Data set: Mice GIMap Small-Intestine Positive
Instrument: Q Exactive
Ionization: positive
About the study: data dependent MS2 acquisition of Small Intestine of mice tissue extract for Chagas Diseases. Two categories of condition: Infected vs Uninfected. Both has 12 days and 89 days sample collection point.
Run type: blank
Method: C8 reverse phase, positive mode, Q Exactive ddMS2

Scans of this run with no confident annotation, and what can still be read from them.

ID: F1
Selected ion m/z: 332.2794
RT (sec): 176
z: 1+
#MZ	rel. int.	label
69.070	17.7	C5H9+
83.086	21.1	C6H11+
93.070	26.9	C7H9+
95.086	57.7	C7H11+
107.086	45.5	C8H11+
109.101	32.7	C8H13+
121.101	31.3	C9H13+
135.117	100.0	C10H15+
153.127	25.5	C10H17O+
191.180	49.2
//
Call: C18H38NO4+; most likely C18H34O4 as [M+NH4]+. No structure assigned. Estimated probability 0.88.
Ranked candidates for C18H34O4 [M+NH4]+: CC(C)CC(C)(C#CC(C)(CC(C)C)OCCO)OCCO, p=29%; other, p=71%

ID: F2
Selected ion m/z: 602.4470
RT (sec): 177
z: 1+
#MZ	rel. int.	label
57.070	18.4	C4H9+
71.086	31.2	C5H11+
85.101	18.8	C6H13+
87.044	8.7	C4H7O2+
89.060	100.0	C4H9O2+
133.086	42.3	C6H13O3+
177.112	15.8	C8H17O4+
215.201	11.0	C13H27O2+
259.227	9.2	C15H31O3+
585.421	7.6	C29H61O11+
//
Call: Tentatively CCCCCCCCCOCCOCCOCCOCCOCCOCCOCCOCCOCCOCCO (C29H60O11, [M+NH4]+). Class: Organooxygen compounds. Estimated probability 0.60.
Ranked candidates for C29H60O11 [M+NH4]+: CCCCCCCCCOCCOCCOCCOCCOCCOCCOCCOCCOCCOCCO, p=60%; other, p=40%

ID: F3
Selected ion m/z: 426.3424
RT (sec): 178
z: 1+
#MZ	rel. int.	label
57.070	22.3	C4H9+
69.070	5.7	C5H9+
71.086	37.9	C5H11+
85.101	20.3	C6H13+
89.060	100.0	C4H9O2+
133.086	40.6	C6H13O3+
177.112	15.1	C8H17O4+
215.200	11.1	C13H27O2+
283.175	21.8	C12H27O7+
409.316	47.2	C21H45O7+
//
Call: Tentatively CCCCCCCCCOCCOCCOCCOCCOCCOCCO (C21H44O7, [M+NH4]+). Estimated probability 0.63.
Ranked candidates for C21H44O7 [M+NH4]+: CCCCCCCCCOCCOCCOCCOCCOCCOCCO, p=63%; other, p=37%

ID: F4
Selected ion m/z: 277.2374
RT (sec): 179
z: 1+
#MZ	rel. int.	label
57.070	45.7	C4H9+
67.054	10.1	C5H7+
71.086	47.7	C5H11+
81.070	10.3	C6H9+
85.101	23.1	C6H13+
89.060	100.0
93.070	11.8	C7H9+
95.086	9.5	C7H11+
133.086	20.8
151.097	39.0	C6H15O4+
//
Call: Tentatively 2-[2-(2-nonoxyethoxy)ethoxy]ethanol, CCCCCCCCCOCCOCCOCCO (C15H32O4, [M+H]+). Class: Organooxygen compounds. Estimated probability 0.55.
Ranked candidates for C15H32O4 [M+H]+: 2-[2-(2-nonoxyethoxy)ethoxy]ethanol, CCCCCCCCCOCCOCCOCCO, p=55%; other, p=45%

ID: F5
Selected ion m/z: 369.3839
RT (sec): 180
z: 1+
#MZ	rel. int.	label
57.070	16.8	C4H9+
58.065	6.9	C3H8N+
67.054	4.3	C5H7+
71.086	10.5	C5H11+
81.070	6.1	C6H9+
85.101	5.6	C6H13+
86.096	6.7	C5H12N+
95.086	7.6	C7H11+
324.326	100.0	C21H42NO+
369.384	94.9	C23H49N2O+ (precursor)
//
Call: Likely Stearamidopropyl dimethylamine, CCCCCCCCCCCCCCCCCC(=O)NCCCN(C)C or a close isomer (C23H48N2O, [M+H]+). Class: Fatty Acyls. Estimated probability 0.72.
Ranked candidates for C23H48N2O [M+H]+: Stearamidopropyl dimethylamine, CCCCCCCCCCCCCCCCCC(=O)NCCCN(C)C, p=72%; N-[3-(dimethylamino)propyl]-16-methylheptadecanamide, CC(C)CCCCCCCCCCCCCCC(=O)NCCCN(C)C, p=10%; other, p=18%

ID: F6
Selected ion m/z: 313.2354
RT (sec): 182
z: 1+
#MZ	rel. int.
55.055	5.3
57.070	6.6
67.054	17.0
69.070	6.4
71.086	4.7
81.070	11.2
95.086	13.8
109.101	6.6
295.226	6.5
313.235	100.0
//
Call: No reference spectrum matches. No formula scored well. Fragments with one fitting formula: 109.101 C8H13+, 95.086 C7H11+, 81.070 C6H9+, 71.086 C5H11+, 69.070 C5H9+, 67.054 C5H7+, 57.070 C4H9+, 55.055 C4H7+.

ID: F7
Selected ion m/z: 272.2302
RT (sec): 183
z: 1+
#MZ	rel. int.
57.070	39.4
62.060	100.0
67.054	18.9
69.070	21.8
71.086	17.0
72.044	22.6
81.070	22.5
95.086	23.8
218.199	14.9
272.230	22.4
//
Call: Ion formula C16H31O3+; adduct and structure open. What was isolated is the M+1 isotope of that ion.

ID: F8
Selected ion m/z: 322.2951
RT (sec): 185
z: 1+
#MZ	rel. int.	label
55.055	7.6	C4H7+
57.070	55.7	C4H9+
69.070	10.0	C5H9+
71.086	39.9	C5H11+
81.070	11.5	C6H9+
85.101	26.2	C6H13+
89.060	99.1
133.086	22.3
151.096	100.0	C6H15O4+
305.270	44.1
//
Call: Likely 2-[2-(2-undecoxyethoxy)ethoxy]ethanol, CCCCCCCCCCCOCCOCCOCCO or a close isomer (C17H36O4, [M+NH4]+). Class: Organooxygen compounds. Estimated probability 0.71.
Ranked candidates for C17H36O4 [M+NH4]+: 2-[2-(2-undecoxyethoxy)ethoxy]ethanol, CCCCCCCCCCCOCCOCCOCCO, p=71%; other, p=29%

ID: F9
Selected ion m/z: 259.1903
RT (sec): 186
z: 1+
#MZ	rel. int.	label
55.055	35.9	C4H7+
57.070	17.8	C4H9+
69.070	7.5	C5H9+
83.049	32.6	C5H7O+
101.060	81.5	C5H9O2+
111.044	100.0	C6H7O2+
129.019	7.4
129.055	72.0	C6H9O3+
147.065	13.5	C6H11O4+
185.117	39.3	C10H17O3+
//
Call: Likely Mono(2-ethylhexyl) adipate, CCCCC(CC)COC(=O)CCCCC(=O)O or a close isomer (C14H26O4, [M+H]+). Class: Fatty Acyls. Estimated probability 0.79.
Ranked candidates for C14H26O4 [M+H]+: Mono(2-ethylhexyl) adipate, CCCCC(CC)COC(=O)CCCCC(=O)O, p=39%; Diisobutyl adipate, CC(C)COC(=O)CCCCC(=O)OCC(C)C, p=4%; other, p=57%

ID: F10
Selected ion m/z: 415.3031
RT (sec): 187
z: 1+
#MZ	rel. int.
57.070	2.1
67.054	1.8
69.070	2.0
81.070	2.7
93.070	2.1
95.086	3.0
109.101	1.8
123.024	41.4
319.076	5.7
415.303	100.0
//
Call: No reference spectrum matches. No formula scored well. Fragments with one fitting formula: 95.086 C7H11+, 93.070 C7H9+, 81.070 C6H9+, 57.070 C4H9+.

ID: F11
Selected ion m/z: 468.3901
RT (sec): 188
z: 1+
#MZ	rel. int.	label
57.070	35.4	C4H9+
71.086	24.7	C5H11+
85.101	13.3	C6H13+
87.044	8.5	C4H7O2+
89.060	100.0
133.086	42.6
177.112	13.7
257.247	6.2	C16H33O2+
283.175	43.3	C12H27O7+
451.363	25.9	C24H51O7+
//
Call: [M+NH4]+ of C24H50O7; a weak lead is Hexaethylene glycol monododecyl ether, CCCCCCCCCCCCOCCOCCOCCOCCOCCOCCO or something close to it. Class: Organooxygen compounds. Estimated probability 0.56.
Ranked candidates for C24H50O7 [M+NH4]+: Hexaethylene glycol monododecyl ether, CCCCCCCCCCCCOCCOCCOCCOCCOCCOCCO, p=56%; other, p=44%

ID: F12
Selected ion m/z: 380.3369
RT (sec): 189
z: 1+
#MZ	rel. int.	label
57.070	41.8	C4H9+
67.054	6.8	C5H7+
71.086	23.2	C5H11+
81.070	7.4	C6H9+
85.101	14.1	C6H13+
87.044	9.0	C4H7O2+
89.060	100.0
133.086	35.6
195.123	92.5	C8H19O5+
363.311	49.8	C20H43O5+
//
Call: Likely 3,6,9,12-Tetraoxatetracosan-1-ol, CCCCCCCCCCCCOCCOCCOCCOCCO or a close isomer (C20H42O5, [M+NH4]+). Class: Organooxygen compounds. Estimated probability 0.76.
Ranked candidates for C20H42O5 [M+NH4]+: 3,6,9,12-Tetraoxatetracosan-1-ol, CCCCCCCCCCCCOCCOCCOCCOCCO, p=76%; 2-[2-[2-[2-(3-methylundecoxy)ethoxy]ethoxy]ethoxy]ethanol, CCCCCCCCC(C)CCOCCOCCOCCOCCO, p=3%; other, p=21%

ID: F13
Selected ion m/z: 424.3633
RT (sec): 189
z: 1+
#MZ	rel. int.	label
57.070	40.2	C4H9+
69.070	5.1	C5H9+
71.086	27.7	C5H11+
85.101	16.5	C6H13+
87.044	6.6	C4H7O2+
89.060	100.0
133.086	48.1
177.112	8.4
239.149	58.2	C10H23O6+
407.336	47.3	C22H47O6+
//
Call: Likely Laureth-5, CCCCCCCCCCCCOCCOCCOCCOCCOCCO or a close isomer (C22H46O6, [M+NH4]+). Class: Organooxygen compounds. Estimated probability 0.79.
Ranked candidates for C22H46O6 [M+NH4]+: Laureth-5, CCCCCCCCCCCCOCCOCCOCCOCCOCCO, p=79%; other, p=21%

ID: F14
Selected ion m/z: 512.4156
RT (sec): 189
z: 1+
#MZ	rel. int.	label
57.070	36.4	C4H9+
71.086	21.8	C5H11+
73.065	5.8	C4H9O+
85.101	15.0	C6H13+
89.060	100.0	C4H9O2+
133.086	51.2	C6H13O3+
177.112	17.6	C8H17O4+
257.248	7.7	C16H33O2+
327.201	33.3	C14H31O8+
495.389	20.4	C26H55O8+
//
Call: [M+NH4]+ of C26H54O8; a weak lead is Dodecylheptaglycol, CCCCCCCCCCCCOCCOCCOCCOCCOCCOCCOCCO or something close to it. Class: Organooxygen compounds. Estimated probability 0.61.
Ranked candidates for C26H54O8 [M+NH4]+: Dodecylheptaglycol, CCCCCCCCCCCCOCCOCCOCCOCCOCCOCCOCCO, p=61%; other, p=39%

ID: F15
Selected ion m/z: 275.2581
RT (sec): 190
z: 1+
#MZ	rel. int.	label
57.070	97.8	C4H9+
71.086	57.4	C5H11+
81.070	22.1	C6H9+
85.101	33.0	C6H13+
89.060	100.0
93.070	12.5	C7H9+
95.085	14.9	C7H11+
107.070	71.4	C4H11O3+
107.086	11.5	C8H11+
121.101	14.9	C9H13+
//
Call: Likely 2-(2-dodecoxyethoxy)ethanol, CCCCCCCCCCCCOCCOCCO or a close isomer (C16H34O3, [M+H]+). Estimated probability 0.73.
Ranked candidates for C16H34O3 [M+H]+: 2-(2-dodecoxyethoxy)ethanol, CCCCCCCCCCCCOCCOCCO, p=73%; other, p=27%

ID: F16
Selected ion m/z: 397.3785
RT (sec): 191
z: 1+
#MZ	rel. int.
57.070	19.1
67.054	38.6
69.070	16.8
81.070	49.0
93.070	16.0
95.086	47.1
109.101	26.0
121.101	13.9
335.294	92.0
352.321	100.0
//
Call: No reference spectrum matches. Tentative formulas, best first: C24H49N2O2+, score 0.29. Mass differences fit C2H7N to 352.321. Fragments with one fitting formula: 121.101 C9H13+, 109.101 C8H13+, 95.086 C7H11+, 93.070 C7H9+, 81.070 C6H9+, 69.070 C5H9+, 67.054 C5H7+, 57.070 C4H9+.

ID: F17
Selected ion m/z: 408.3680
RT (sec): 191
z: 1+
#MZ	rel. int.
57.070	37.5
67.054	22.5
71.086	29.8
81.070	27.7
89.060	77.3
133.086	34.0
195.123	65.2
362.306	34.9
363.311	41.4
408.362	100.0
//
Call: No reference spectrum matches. No formula scored well. Mass differences fit C2H7N to 363.311. Fragments with one fitting formula: 133.086 C6H13O3+, 89.060 C4H9O2+, 81.070 C6H9+, 71.086 C5H11+, 67.054 C5H7+, 57.070 C4H9+.

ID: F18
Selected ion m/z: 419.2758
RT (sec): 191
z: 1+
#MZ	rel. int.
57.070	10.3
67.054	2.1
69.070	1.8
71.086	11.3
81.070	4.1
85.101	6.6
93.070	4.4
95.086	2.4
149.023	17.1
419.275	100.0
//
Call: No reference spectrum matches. No formula scored well. Fragments with one fitting formula: 95.086 C7H11+, 93.070 C7H9+, 85.101 C6H13+, 81.070 C6H9+, 71.086 C5H11+, 69.070 C5H9+, 67.054 C5H7+, 57.070 C4H9+.

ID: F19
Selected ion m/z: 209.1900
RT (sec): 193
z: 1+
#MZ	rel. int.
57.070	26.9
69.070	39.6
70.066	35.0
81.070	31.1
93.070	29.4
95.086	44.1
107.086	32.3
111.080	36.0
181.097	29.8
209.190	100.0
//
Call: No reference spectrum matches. No formula scored well. Fragments with one fitting formula: 111.080 C7H11O+, 107.086 C8H11+, 95.086 C7H11+, 93.070 C7H9+, 81.070 C6H9+, 69.070 C5H9+, 57.070 C4H9+.

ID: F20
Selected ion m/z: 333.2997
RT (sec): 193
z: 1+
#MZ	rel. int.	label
57.070	55.4	C4H9+
67.054	8.4	C5H7+
71.086	37.6	C5H11+
81.070	11.3	C6H9+
85.101	22.3	C6H13+
89.060	100.0
93.070	7.8	C7H9+
95.086	10.2	C7H11+
133.086	18.4
151.097	67.0	C6H15O4+
//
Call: [M+H]+ of C19H40O4; a weak lead is 2-[2-(2-tridecoxyethoxy)ethoxy]ethanol, CCCCCCCCCCCCCOCCOCCOCCO or something close to it. Estimated probability 0.61.
Ranked candidates for C19H40O4 [M+H]+: 2-[2-(2-tridecoxyethoxy)ethoxy]ethanol, CCCCCCCCCCCCCOCCOCCOCCO, p=61%; 2-[2-[2-(11-methyldodecoxy)ethoxy]ethoxy]ethanol, CC(C)CCCCCCCCCCOCCOCCOCCO, p=4%; other, p=35%

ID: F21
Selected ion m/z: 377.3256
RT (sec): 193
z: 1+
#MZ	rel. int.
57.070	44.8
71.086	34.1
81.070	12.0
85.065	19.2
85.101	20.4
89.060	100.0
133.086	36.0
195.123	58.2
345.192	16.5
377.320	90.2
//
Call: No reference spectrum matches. Tentative formulas, best first: C21H45O5+, score 0.77. If right, neutral C21H44O5, [M+H]+. If C21H45O5+: fragment formulas: 195.123 C8H19O5+, 85.101 C6H13+, 85.065 C5H9O+, 81.070 C6H9+, 71.086 C5H11+, 57.070 C4H9+.

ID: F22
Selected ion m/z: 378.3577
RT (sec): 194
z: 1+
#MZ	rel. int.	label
57.070	41.3	C4H9+
71.086	26.4	C5H11+
85.101	19.8	C6H13+
89.060	100.0
95.085	16.1	C7H11+
133.086	28.7
151.097	41.3	C6H15O4+
195.123	34.9
196.126	23.9
255.232	17.4
//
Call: [M+NH4]+ of C21H44O4; a weak lead is 2-[2-(2-pentadecoxyethoxy)ethoxy]ethanol, CCCCCCCCCCCCCCCOCCOCCOCCO or something close to it. Class: Organooxygen compounds. Estimated probability 0.58.
Ranked candidates for C21H44O4 [M+NH4]+: 2-[2-(2-pentadecoxyethoxy)ethoxy]ethanol, CCCCCCCCCCCCCCCOCCOCCOCCO, p=58%; other, p=42%

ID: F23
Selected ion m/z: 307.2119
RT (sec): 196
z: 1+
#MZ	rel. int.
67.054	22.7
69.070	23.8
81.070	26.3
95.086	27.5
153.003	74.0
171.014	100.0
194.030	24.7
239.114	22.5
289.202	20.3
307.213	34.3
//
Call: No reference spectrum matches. No formula scored well. Mass differences fit H2O to 289.202. Fragments with one fitting formula: 95.086 C7H11+, 81.070 C6H9+, 69.070 C5H9+, 67.054 C5H7+.

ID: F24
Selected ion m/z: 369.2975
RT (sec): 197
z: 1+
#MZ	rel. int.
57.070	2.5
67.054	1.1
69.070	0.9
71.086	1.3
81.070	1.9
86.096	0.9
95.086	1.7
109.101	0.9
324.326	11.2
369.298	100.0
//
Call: Ion formula C20H42NaO4+; adduct and structure open. Another ion of the same compound would help confirm this.

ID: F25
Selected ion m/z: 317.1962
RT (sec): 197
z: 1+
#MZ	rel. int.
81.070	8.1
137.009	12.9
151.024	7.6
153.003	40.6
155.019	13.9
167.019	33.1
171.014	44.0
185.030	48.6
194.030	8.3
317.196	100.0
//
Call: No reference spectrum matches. No formula scored well. Fragments with one fitting formula: 81.070 C6H9+.

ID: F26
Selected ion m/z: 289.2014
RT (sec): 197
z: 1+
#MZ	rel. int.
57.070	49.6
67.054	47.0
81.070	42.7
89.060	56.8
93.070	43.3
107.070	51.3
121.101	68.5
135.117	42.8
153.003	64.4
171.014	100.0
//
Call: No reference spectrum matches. No formula scored well. Fragments with one fitting formula: 107.070 C4H11O3+, 89.060 C4H9O2+, 81.070 C6H9+, 67.054 C5H7+, 57.070 C4H9+.

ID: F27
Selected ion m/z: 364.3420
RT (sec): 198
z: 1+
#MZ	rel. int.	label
57.070	23.4	C4H9+
69.070	7.9	C5H9+
71.086	16.1	C5H11+
81.070	9.4	C6H9+
85.101	8.6	C6H13+
89.060	73.6
95.086	10.2	C7H11+
133.086	13.7
151.097	100.0	C6H15O4+
347.316	11.3	C20H43O4+
//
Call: [M+NH4]+ of C20H42O4; a weak lead is 2-[2-(2-tetradecoxyethoxy)ethoxy]ethanol, CCCCCCCCCCCCCCOCCOCCOCCO or something close to it. Class: Organooxygen compounds. Estimated probability 0.69.
Ranked candidates for C20H42O4 [M+NH4]+: 2-[2-(2-tetradecoxyethoxy)ethoxy]ethanol, CCCCCCCCCCCCCCOCCOCCOCCO, p=69%; other, p=31%

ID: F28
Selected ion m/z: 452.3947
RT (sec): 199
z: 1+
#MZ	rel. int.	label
57.070	31.1	C4H9+
69.070	6.5	C5H9+
71.086	24.8	C5H11+
83.086	5.8	C6H11+
85.101	15.8	C6H13+
89.060	100.0
133.086	53.3
177.112	8.5
239.149	68.2	C10H23O6+
435.368	24.7	C24H51O6+
//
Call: Likely CCCCCCCCCCCCCCOCCOCCOCCOCCOCCO or a close isomer (C24H50O6, [M+NH4]+). Class: Organooxygen compounds. Estimated probability 0.73.
Ranked candidates for C24H50O6 [M+NH4]+: CCCCCCCCCCCCCCOCCOCCOCCOCCOCCO, p=73%; other, p=27%

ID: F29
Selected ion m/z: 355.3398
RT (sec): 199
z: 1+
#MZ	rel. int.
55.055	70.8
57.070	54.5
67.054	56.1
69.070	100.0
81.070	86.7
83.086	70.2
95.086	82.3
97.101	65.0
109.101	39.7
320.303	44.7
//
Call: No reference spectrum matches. No formula scored well. Mass differences fit H2O + NH3 to 320.303. Fragments with one fitting formula: 109.101 C8H13+, 97.101 C7H13+, 95.086 C7H11+, 83.086 C6H11+, 81.070 C6H9+, 69.070 C5H9+, 67.054 C5H7+, 57.070 C4H9+, 55.055 C4H7+.

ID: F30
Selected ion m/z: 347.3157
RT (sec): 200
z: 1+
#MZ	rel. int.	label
57.070	54.7	C4H9+
59.049	7.6	C3H7O+
69.070	8.0	C5H9+
71.086	44.2	C5H11+
81.070	5.7	C6H9+
85.101	21.4	C6H13+
89.060	100.0
95.086	7.3	C7H11+
133.086	17.4
151.097	67.9	C6H15O4+
//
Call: Likely 2-[2-(2-tetradecoxyethoxy)ethoxy]ethanol, CCCCCCCCCCCCCCOCCOCCOCCO or a close isomer (C20H42O4, [M+H]+). Class: Organooxygen compounds. Estimated probability 0.70.
Ranked candidates for C20H42O4 [M+H]+: 2-[2-(2-tetradecoxyethoxy)ethoxy]ethanol, CCCCCCCCCCCCCCOCCOCCOCCO, p=70%; other, p=30%

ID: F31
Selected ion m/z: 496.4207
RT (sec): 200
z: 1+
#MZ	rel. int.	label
57.070	41.3	C4H9+
71.086	33.4	C5H11+
85.101	18.0	C6H13+
89.060	100.0
104.107	18.3
133.086	51.9
177.112	16.9
184.074	19.8
283.175	57.4	C12H27O7+
479.394	19.5	C26H55O7+
//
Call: [M+NH4]+ of C26H54O7; a weak lead is 3,6,9,12,15,18-Hexaoxadotriacontan-1-ol, CCCCCCCCCCCCCCOCCOCCOCCOCCOCCOCCO or something close to it. Class: Organooxygen compounds. Estimated probability 0.56.
Ranked candidates for C26H54O7 [M+NH4]+: 3,6,9,12,15,18-Hexaoxadotriacontan-1-ol, CCCCCCCCCCCCCCOCCOCCOCCOCCOCCOCCO, p=56%; other, p=44%

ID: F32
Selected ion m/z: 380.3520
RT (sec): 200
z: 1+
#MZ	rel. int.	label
55.055	24.9	C4H7+
57.070	23.5	C4H9+
67.054	59.9	C5H7+
69.070	31.4	C5H9+
81.070	79.6	C6H9+
83.086	28.6	C6H11+
93.070	22.1	C7H9+
95.086	75.5	C7H11+
109.101	36.3	C8H13+
363.326	100.0	C24H43O2+
//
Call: C24H46NO2+; most likely C24H42O2 as [M+NH4]+. No structure assigned. Estimated probability 0.84.

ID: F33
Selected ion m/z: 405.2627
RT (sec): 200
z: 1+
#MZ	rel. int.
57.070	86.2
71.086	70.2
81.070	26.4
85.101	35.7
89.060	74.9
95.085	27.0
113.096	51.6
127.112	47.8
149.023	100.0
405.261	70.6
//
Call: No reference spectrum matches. Tentative formulas, best first: C24H37O5+, score 0.57. If C24H37O5+: fragment formulas: 149.023 C8H5O3+, 127.112 C8H15O+, 113.096 C7H13O+, 95.085 C7H11+, 85.101 C6H13+, 81.070 C6H9+, 71.086 C5H11+, 57.070 C4H9+.

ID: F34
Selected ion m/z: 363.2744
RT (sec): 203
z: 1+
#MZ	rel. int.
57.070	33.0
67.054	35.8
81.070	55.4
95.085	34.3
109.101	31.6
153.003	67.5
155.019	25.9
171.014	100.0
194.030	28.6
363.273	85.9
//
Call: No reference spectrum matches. No formula scored well. Fragments with one fitting formula: 109.101 C8H13+, 95.085 C7H11+, 81.070 C6H9+, 67.054 C5H7+, 57.070 C4H9+.
